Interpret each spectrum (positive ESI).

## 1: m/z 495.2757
+++, > 50 % at m/z 397.309 [C27H41O2+ loss of H2O4S].
++, 15–50 % at m/z 398.310, 379.298, 415.320 [C27H43O3+ loss of SO3], 173.098 [C9H17OS+].
+, ≤ 15 % at m/z 416.322, 243.212, 109.105, 175.113, 495.278 [C27H43O6S+ (precursor)], 399.315, 321.257 [C24H33+ loss of C3H10O6S], 97.068, 161.098 [C8H17OS+], 147.121 [C8H19S+], 380.301, 211.150 [C13H23S+], 185.135 [C11H21S+].
Which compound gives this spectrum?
Ion formula probably C27H43O6S+. Estimated probability 0.65. Eluted at 331 s.

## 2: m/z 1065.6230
+++, > 50 % at m/z 381.314 [C27H41O+], 399.324 [C27H43O2+].
++, 15–50 % at m/z 363.304 [C27H39+], 382.318, 435.344 [C27H47O4+], 479.284, 417.330, 453.360, 400.329.
+, ≤ 15 % at m/z 364.302, 461.269, 480.284, 905.701, 436.346, 454.357, 383.323, 906.701, 497.289.
Which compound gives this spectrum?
Ion formula probably C54H97O16S2+. Estimated probability 0.65. Eluted at 298 s.

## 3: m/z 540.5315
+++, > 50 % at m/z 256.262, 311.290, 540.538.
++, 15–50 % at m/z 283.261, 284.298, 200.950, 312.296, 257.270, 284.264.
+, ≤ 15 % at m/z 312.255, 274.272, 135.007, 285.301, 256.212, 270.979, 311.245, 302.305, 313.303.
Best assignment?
The ion is C34H70NO3+. A better scan would help confirm this. Eluted at 479 s.

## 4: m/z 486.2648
+++, > 50 % at m/z 148.006 [C4H6NO3S+].
+, ≤ 15 % at m/z 486.268 [C26H41NNaO4S+ (precursor)], 149.995, 361.247 [C24H34NaO+ loss of C2H7NO3S].
Identity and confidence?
Ion formula probably C26H41NNaO4S+. May be an in-source fragment. Estimated probability 0.90. Eluted at 314 s.

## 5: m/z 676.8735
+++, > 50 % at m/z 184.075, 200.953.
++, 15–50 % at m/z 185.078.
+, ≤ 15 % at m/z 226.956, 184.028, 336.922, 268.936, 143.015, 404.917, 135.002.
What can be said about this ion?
Likely inorganic or metal-containing ion. Estimated probability 0.80. Eluted at 478 s.

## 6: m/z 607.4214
+++, > 50 % at m/z 165.092 [C10H13O2+].
++, 15–50 % at m/z 200.949.
+, ≤ 15 % at m/z 141.021, 166.096, 165.057, 137.097 [C9H13O+], 431.397, 285.003, 223.060 [C11H11O5+].
Annotation?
Ion formula probably C35H59O8+. Another ion of the same compound would help confirm this. Estimated probability 0.63. Eluted at 488 s.

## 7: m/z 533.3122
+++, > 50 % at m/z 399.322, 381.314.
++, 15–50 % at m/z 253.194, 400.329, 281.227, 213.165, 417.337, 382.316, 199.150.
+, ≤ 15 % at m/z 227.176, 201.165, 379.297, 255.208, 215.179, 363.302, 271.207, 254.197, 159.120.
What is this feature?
The ion is C27H49O8S+. Much of the strong signal is not assigned to this ion. Eluted at 287 s.

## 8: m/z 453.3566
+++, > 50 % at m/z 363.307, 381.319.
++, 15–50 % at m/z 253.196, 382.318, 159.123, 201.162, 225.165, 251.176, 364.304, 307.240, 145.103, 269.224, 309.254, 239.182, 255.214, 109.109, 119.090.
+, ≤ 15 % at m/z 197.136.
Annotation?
Tentatively 5b-Cholestane-3a,7a,12a,23R,25-pentol, CC(CC(O)CC(C)(C)O)C1CCC2C3C(O)CC4CC(O)CCC4(C)C3CC(O)C12C or a related isomer (C27H48O5, [M+H]+). Much of the strong signal is not assigned to this ion. Eluted at 307 s.

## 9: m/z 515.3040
+++, > 50 % at m/z 208.063, 461.271 [C27H41O4S+ loss of 3 H2O], 255.210 [C19H27+], 381.315 [C24H45OS+ loss of C3H2O6], 337.253, 211.149 [C16H19+], 253.194 [C19H25+], 126.024, 462.266.
++, 15–50 % at m/z 363.303, 199.151 [C12H23S+], 197.135 [C12H21S+], 399.325, 338.253, 171.121 [C10H19S+], 209.133 [C16H17+], 379.190, 213.164 [C16H21+].
Best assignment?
The ion is C27H47O7S+. Estimated probability 0.99. Eluted at 291 s.

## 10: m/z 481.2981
+++, > 50 % at m/z 365.319.
++, 15–50 % at m/z 366.326, 383.325, 147.118 [C11H15+], 255.211 [C19H27+], 145.102 [C11H13+], 215.182 [C13H27S+], 213.163 [C16H21+], 257.227 [C19H29+], 281.228, 201.159, 185.136 [C11H21S+], 463.279, 107.087, 173.133 [C13H17+], 271.245 [C17H35S+], 157.104 [C9H17S+], 253.181 [C15H25O3+].
Best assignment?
C27H45O5S+; most likely C27H48O7S as [M+H-2H2O]+. No structure assigned. Class: Steroids and steroid derivatives. A better scan would help confirm this. Estimated probability 0.77. Eluted at 329 s.

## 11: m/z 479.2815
+++, > 50 % at m/z 353.242, 126.024, 217.158 [C15H21O+], 335.235 [C24H31O+ loss of C3H12O4S], 199.148 [C15H19+], 208.066.
++, 15–50 % at m/z 175.115 [C9H19OS+], 177.126 [C12H17O+], 159.117 [C12H15+], 175.151 [C10H23S+], 342.174, 354.249, 161.099 [C8H17OS+], 171.116 [C13H15+], 253.195 [C19H25+], 381.309, 145.104 [C8H17S+], 229.157 [C16H21O+].
What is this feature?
Ion formula probably C27H43O5S+. A better scan would help confirm this. Estimated probability 0.78. Eluted at 293 s.

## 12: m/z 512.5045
+++, > 50 % at m/z 256.263 [C16H34NO+], 283.264 [C18H35O2+].
++, 15–50 % at m/z 512.506 [C32H66NO3+ (precursor)], 257.263, 284.263.
+, ≤ 15 % at m/z 274.272 [C16H36NO2+], 228.237, 256.197, 311.304, 220.105, 258.272, 311.274, 227.149, 168.947.
Annotation?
The ion is C32H66NO3+. A better scan would help confirm this. Estimated probability 0.97. Eluted at 458 s.

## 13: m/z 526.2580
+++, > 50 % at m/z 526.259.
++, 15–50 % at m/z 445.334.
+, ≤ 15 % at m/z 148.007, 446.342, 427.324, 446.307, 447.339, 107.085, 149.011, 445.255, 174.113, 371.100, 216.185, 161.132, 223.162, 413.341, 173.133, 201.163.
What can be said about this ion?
Fragments with one fitting formula: 173.133 C13H17+, 161.132 C12H17+, 107.085 C8H11+. Eluted at 313 s.

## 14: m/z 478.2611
+++, > 50 % at m/z 381.314, 363.303.
++, 15–50 % at m/z 298.235 [C17H32NO3+ loss of C9H8O2S], 353.245 [C24H33O2+ loss of C2H7NO3S], 171.115 [C13H15+], 382.316, 253.185, 364.299, 211.149, 225.166 [C14H25S+], 335.236 [C24H31O+ loss of C2H9NO4S], 177.129 [C12H17O+], 239.186, 169.101 [C13H13+], 159.122, 281.229 [C18H33S+ loss of C8H7NO5], 183.119 [C11H19S+].
+, ≤ 15 % at m/z 208.063 [C7H14NO4S+].
What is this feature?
Ion formula probably C26H40NO5S+. A better scan would help confirm this. Estimated probability 0.90. Eluted at 296 s.

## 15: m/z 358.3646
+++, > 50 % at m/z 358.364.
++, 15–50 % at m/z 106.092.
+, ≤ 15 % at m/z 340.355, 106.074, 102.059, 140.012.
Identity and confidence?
The ion is C22H48NO2+. A better scan would help confirm this. Eluted at 369 s.

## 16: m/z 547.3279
+++, > 50 % at m/z 395.328.
++, 15–50 % at m/z 413.342 [C25H49O2S+ loss of C3H2O6], 253.199 [C16H29S+], 377.321 [C25H45S+ loss of C3H6O8], 281.228, 414.342, 255.212, 227.182 [C14H27S+], 396.324, 475.250, 213.167 [C13H25S+], 199.144, 215.181.
+, ≤ 15 % at m/z 149.136, 269.226 [C20H29+], 107.085 [C8H11+], 119.088 [C6H15S+], 494.301.
Best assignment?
The ion is C28H51O8S+. Class: Steroids and steroid derivatives. Estimated probability 0.96. Eluted at 310 s.

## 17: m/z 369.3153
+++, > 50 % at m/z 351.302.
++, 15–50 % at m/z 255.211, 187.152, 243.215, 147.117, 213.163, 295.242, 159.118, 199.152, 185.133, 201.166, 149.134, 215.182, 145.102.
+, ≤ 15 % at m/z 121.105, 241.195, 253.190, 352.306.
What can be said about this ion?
Precursor loses H2O to 351.302. Fragments with one fitting formula: 147.117 C11H15+. Eluted at 371 s.

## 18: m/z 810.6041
+++, > 50 % at m/z 184.075 [C12H10NO+].
++, 15–50 % at m/z 146.986.
+, ≤ 15 % at m/z 626.598, 751.539, 185.082 [C9H13O4+], 336.905, 605.542, 158.966, 627.534 [C41H71O4+ loss of C5H14NO4P], 520.784, 575.166.
Identity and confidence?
Ion formula probably C46H85NO8P+. Estimated probability 0.59. Eluted at 424 s.

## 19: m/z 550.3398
+++, > 50 % at m/z 399.323.
++, 15–50 % at m/z 381.316 [C24H45OS+ loss of C3H7NO7], 400.331, 417.330, 253.194 [C19H25+].
+, ≤ 15 % at m/z 382.317, 455.315 [C26H47O4S+ loss of CH5NO4], 397.303, 473.333, 271.208 [C16H31OS+], 215.187, 363.303, 379.306, 475.333, 401.337, 281.221, 379.271 [C19H39O7+ loss of C8H13NOS], 143.108.
Annotation?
The ion is C27H52NO8S+. Estimated probability 0.99. Eluted at 288 s.

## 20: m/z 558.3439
+++, > 50 % at m/z 250.110 [C10H20NO4S+], 475.336, 504.313 [C29H46NO4S+ loss of 3 H2O], 457.328 [C29H45O4+ loss of H7NO3S], 255.210 [C19H27+], 476.344, 213.162 [C16H21+], 458.331 [C25H48NO4S+ loss of C4H4O3], 379.301, 253.195 [C19H25+].
++, 15–50 % at m/z 126.024, 505.315, 254.201, 241.197 [C15H29S+], 380.302, 145.102 [C11H13+], 227.181, 256.214.
Which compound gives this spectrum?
Tentatively CC(CCCC(C)C1CCC2C3C(O)CC4CC(O)CCC4(C)C3CC(O)C12C)C(=O)NCCS(=O)(=O)O or a related isomer (C29H51NO7S, [M+H]+). Estimated probability 0.51. Eluted at 292 s.
Structure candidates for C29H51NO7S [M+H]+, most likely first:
- CC(CCCC(C)C1CCC2C3C(O)CC4CC(O)CCC4(C)C3CC(O)C12C)C(=O)NCCS(=O)(=O)O: 0.39
- something else: 0.61

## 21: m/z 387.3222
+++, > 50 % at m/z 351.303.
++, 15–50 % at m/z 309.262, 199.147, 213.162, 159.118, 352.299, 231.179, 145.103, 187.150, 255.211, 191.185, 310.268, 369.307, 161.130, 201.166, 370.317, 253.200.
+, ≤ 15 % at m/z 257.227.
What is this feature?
Precursor loses 2 H2O to 351.303. Eluted at 371 s.

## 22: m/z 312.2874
+++, > 50 % at m/z 294.278 [C19H36NO+ loss of H2O].
++, 15–50 % at m/z 264.269 [C18H34N+ loss of CH4O2], 266.288.
+, ≤ 15 % at m/z 312.291 [C19H38NO2+ (precursor)], 262.251 [C18H32N+ loss of CH6O2], 295.274, 276.272, 276.252, 147.142, 265.256, 120.068.
Best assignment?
The ion is C19H38NO2+. A better scan would help confirm this. Estimated probability 0.98. Eluted at 315 s.

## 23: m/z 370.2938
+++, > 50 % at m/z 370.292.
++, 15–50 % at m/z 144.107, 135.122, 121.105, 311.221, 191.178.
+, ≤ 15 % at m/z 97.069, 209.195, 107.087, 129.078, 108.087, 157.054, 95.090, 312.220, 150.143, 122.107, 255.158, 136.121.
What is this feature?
Ion formula probably C21H40NO4+. Eluted at 315 s.

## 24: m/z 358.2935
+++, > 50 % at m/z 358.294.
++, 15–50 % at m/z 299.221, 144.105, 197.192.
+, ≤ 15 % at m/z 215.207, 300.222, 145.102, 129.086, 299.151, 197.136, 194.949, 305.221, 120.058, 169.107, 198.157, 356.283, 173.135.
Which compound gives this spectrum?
Ion formula probably C20H40NO4+. Eluted at 310 s.

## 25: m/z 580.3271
+++, > 50 % at m/z 148.005 [C4H6NO3S+], 526.293.
++, 15–50 % at m/z 527.299, 577.280, 142.936, 578.292, 457.331, 544.306.
+, ≤ 15 % at m/z 272.098, 545.311, 150.004 [C3H4NO6+], 458.326, 524.284, 528.294, 147.961, 562.320 [C29H49NNaO6S+ loss of H2O], 457.264, 526.219.
Best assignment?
C29H51NNaO7S+; most likely C29H51NO7S as [M+Na]+. No structure assigned. Estimated probability 0.76. Eluted at 293 s.

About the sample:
Source given for the study: animalia
Mass spectrometer: maXis
Preparation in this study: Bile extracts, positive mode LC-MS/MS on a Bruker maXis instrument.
Method: positive mode LC-MS/MS, maXis
Material: bile
Project: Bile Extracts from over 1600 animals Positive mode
